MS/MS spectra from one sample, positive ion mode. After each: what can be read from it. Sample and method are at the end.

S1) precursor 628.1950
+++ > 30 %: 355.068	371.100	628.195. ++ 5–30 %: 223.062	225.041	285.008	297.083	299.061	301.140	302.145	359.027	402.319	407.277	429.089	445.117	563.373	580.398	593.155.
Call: Likely siloxane background ion. Retention 235 s.

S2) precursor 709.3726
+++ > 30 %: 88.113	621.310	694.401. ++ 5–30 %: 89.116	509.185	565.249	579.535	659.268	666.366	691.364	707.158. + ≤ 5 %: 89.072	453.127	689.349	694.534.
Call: Losses from the precursor: HNCO to 666.366. By mass alone: 88.113 C5H14N+. No confident formula. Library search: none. Retention 281 s.

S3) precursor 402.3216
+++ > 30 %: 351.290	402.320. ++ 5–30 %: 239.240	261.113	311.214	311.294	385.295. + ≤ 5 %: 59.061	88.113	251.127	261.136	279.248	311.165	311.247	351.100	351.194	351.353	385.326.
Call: Losses from the precursor: NH3 to 385.295. By mass alone: 88.113 C5H14N+. Candidate ion formulas, none certain: C22H44NO5+ (41% of fragment height). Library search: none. Retention 234 s.

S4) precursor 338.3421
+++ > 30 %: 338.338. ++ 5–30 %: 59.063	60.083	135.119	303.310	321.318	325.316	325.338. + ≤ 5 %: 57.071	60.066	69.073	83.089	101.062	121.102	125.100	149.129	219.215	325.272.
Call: No confident formula. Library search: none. Retention 241 s.

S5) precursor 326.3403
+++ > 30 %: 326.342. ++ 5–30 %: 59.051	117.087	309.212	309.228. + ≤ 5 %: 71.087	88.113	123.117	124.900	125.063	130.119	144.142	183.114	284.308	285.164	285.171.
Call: By mass alone: 123.117 C9H15+, 88.113 C5H14N+. No confident formula. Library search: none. Retention 259 s.

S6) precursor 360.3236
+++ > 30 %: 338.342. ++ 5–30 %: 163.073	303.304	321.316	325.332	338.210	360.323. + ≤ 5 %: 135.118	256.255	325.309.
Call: Tentative composition C22H43NNaO+. Some main peaks are unassigned, so the spectrum may be mixed. Retention 241 s.

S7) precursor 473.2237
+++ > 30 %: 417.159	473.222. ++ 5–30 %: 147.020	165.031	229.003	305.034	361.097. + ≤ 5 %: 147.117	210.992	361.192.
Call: Losses from the precursor: C4H8 to 417.159. Candidate ion formulas, none certain: C23H39O6P2+ (97% of fragment height). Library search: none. Retention 274 s.

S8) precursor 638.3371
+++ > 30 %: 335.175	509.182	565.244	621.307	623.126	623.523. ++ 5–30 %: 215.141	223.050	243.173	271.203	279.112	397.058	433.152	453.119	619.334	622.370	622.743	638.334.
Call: Losses from the precursor: NH3 to 621.307. Tentative composition C33H54NO7P2+. Retention 280 s.

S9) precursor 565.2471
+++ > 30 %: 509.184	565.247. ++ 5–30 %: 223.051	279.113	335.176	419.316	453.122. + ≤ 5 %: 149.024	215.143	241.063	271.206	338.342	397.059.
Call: Losses from the precursor: C4H8 to 509.184. Fragments: 509.184 C25H35O7P2+, 453.122 C21H27O7P2+, 419.316 C26H43O4+. Tentative composition C29H43O7P2+. Retention 280 s.

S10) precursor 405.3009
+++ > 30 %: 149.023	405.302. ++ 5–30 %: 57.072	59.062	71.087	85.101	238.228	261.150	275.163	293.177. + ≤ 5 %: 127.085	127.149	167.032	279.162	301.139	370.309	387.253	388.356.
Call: By mass alone: 127.149 C9H19+, 85.101 C6H13+. Candidate ion formulas, none certain: C25H41O4+ (39% of fragment height). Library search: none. Retention 254 s.

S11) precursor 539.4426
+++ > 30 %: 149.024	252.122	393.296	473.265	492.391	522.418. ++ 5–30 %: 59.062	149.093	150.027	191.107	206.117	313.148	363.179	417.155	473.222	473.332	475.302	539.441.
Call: Tentative composition C31H59N2O5+. Retention 298 s.

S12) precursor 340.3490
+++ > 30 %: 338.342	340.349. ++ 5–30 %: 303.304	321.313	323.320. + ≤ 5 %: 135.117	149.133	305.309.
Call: Ion formula C22H44NO+; adduct and structure open. Class: Fatty Acyls. The selected precursor is its M+2 isotope peak. Retention 267 s.

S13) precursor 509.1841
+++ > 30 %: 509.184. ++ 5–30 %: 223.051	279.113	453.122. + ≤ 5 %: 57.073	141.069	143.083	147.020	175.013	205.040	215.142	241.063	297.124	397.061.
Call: Likely metal adduct ion. Retention 282 s.

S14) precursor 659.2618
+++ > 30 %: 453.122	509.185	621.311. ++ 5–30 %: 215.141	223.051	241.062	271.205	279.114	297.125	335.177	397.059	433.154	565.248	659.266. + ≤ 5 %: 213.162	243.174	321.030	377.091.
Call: Tentative composition C33H50KO7P2+. Retention 280 s.
Structure candidates for C33H50O7P2 [M+K]+, most likely first: CC(C)(C)c1ccc(OP2OCC3(CO2)COP(=O)(Oc2ccc(C(C)(C)C)cc2C(C)(C)C)OC3)c(C(C)(C)C)c1, p=21%; CC(C)(C)c1ccc(OP2(=O)OCC3(CO2)COP(=O)(c2ccc(C(C)(C)C)cc2C(C)(C)C)OC3)c(C(C)(C)C)c1 (in silico), p=4%; other, p=75%

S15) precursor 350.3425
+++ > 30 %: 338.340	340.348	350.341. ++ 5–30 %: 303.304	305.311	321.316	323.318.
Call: Tentative composition C23H44NO+. Retention 267 s.

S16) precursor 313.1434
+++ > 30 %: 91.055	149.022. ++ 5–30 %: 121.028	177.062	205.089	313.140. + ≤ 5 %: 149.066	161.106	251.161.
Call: Likely Benzyl butyl phthalate, CCCCOC(=O)c1ccccc1C(=O)OCc1ccccc1 or a close isomer (C19H20O4, [M+H]+). Class: Benzene and substituted derivatives. Retention 297 s.
Structure candidates for C19H20O4 [M+H]+, most likely first: Benzyl butyl phthalate, CCCCOC(=O)c1ccccc1C(=O)OCc1ccccc1, p=44%; other, p=56%

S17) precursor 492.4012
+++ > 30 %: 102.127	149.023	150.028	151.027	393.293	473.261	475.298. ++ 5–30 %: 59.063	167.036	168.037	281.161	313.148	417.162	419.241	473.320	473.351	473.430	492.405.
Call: Tentative composition C30H54NO4+. Some main peaks are unassigned, so the spectrum may be mixed. Retention 298 s.

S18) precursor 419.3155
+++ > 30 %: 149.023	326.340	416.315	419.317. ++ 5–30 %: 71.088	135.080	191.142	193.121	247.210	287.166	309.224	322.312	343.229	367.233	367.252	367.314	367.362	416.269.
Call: Peaks explained: 193.121 C12H17O2+, 191.142 C13H19O+, 149.023 C8H5O3+, 135.080 C9H11O+. Tentative composition C26H43O4+. Some main peaks are unassigned, so the spectrum may be mixed. Retention 260 s.

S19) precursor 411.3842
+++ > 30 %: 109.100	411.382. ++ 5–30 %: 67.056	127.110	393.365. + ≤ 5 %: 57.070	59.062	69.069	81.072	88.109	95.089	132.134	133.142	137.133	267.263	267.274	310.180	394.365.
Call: By mass alone: 69.069 C5H9+, 57.070 C4H9+. No confident formula. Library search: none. Retention 275 s.

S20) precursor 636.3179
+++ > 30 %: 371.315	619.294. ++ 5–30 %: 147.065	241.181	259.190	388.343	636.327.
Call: Candidate ion formulas, none certain: C33H50NO9S+ (100% of fragment height). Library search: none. Retention 250 s.

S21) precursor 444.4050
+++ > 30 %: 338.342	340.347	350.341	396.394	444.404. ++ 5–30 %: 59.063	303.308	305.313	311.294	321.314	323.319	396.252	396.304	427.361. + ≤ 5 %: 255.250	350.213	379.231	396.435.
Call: Fragments: 350.341 C23H44NO+, 338.342 C22H44NO+, 311.294 C20H39O2+. Tentative composition C26H54NO4+. Retention 267 s.

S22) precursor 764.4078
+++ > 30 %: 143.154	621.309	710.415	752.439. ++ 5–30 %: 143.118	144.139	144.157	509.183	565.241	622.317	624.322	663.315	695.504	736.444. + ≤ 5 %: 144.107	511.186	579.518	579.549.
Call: By mass alone: 144.139 C8H18NO+, 143.154 C8H19N2+. No confident formula. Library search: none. Retention 284 s.

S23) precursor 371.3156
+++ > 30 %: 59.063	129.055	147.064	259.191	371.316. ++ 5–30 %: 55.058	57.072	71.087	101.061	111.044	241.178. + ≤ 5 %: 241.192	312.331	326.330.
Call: Fragments: 147.064 C6H11O4+, 129.055 C6H9O3+. [M+H]+ of C22H42O4; best candidate, uncertain: Di(2-ethylhexyl) adipate, CCCCC(CC)COC(=O)CCCCC(=O)OCC(CC)CCCC. Class: Fatty Acyls. Retention 251 s.
Structure candidates for C22H42O4 [M+H]+, most likely first: Di(2-ethylhexyl) adipate, CCCCC(CC)COC(=O)CCCCC(=O)OCC(CC)CCCC, p=57%; Dioctyl adipate, CCCCCCCCOC(=O)CCCCC(=O)OCCCCCCCC, p=12%; bis(6-methylheptyl) hexanedioate, CC(C)CCCCCOC(=O)CCCCC(=O)OCCCCCC(C)C, p=4%; other, p=27%

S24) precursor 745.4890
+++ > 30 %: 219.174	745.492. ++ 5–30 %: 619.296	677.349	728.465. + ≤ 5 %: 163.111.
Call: Assigned ions: 728.465 C44H62N3O6+, 219.174 C15H23O+, 163.111 C11H15O+. [M+NH4]+ of C44H61N3O6; best candidate, uncertain: CC(C)(C)c1cc(Cn2c(=O)n(Cc3cc(C(C)(C)C)c(O)c(C(C)(C)C)c3)c(=O)n(Cc3cc(C(C)(C)C)c(O)c(C(C)(C)C)c3)c2=O)ccc1O. Class: Benzene and substituted derivatives. Retention 250 s.
Structure candidates for C44H61N3O6 [M+NH4]+, most likely first: CC(C)(C)c1cc(Cn2c(=O)n(Cc3cc(C(C)(C)C)c(O)c(C(C)(C)C)c3)c(=O)n(Cc3cc(C(C)(C)C)c(O)c(C(C)(C)C)c3)c2=O)ccc1O, p=66%; other, p=34%

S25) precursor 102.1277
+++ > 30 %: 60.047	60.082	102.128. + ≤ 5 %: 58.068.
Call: Tentative composition C6H16N+. Some main peaks are unassigned, so the spectrum may be mixed. Retention 300 s.

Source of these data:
Run type: pooled QC
Dataset: Metabolomics Workbench ST000682 - GNPS - Retinal tissue knockout to study efflux of cholesterol (AGCA1/G1 double KO - TY and LysM cre) - part II
